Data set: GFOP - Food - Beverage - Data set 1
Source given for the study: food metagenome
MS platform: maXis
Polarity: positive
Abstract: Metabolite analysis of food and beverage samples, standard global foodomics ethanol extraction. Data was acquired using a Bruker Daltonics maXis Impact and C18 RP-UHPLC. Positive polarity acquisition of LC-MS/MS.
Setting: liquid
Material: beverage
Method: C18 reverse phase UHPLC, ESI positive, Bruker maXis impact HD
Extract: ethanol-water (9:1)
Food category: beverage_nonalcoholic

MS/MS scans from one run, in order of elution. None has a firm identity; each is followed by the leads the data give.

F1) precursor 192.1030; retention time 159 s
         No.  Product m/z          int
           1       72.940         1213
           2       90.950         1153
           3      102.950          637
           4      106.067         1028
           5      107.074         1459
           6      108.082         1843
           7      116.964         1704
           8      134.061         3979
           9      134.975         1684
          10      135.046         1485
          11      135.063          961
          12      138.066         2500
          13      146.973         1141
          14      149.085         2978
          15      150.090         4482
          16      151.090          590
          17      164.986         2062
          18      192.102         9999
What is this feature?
Tentative composition C11H14NO2+.

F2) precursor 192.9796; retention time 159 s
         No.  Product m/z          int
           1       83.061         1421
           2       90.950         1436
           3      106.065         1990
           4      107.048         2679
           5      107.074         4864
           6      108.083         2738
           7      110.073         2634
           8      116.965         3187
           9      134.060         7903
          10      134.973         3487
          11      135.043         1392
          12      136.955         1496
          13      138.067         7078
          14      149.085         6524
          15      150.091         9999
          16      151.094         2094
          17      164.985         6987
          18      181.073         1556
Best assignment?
Neutral losses: CO to 164.985. Formula: undetermined. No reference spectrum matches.

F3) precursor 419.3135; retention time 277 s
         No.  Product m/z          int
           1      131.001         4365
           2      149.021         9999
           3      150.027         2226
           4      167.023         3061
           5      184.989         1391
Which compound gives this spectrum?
Tentative composition C24H44NaO4+. Some main peaks are unassigned, so the spectrum may be mixed.
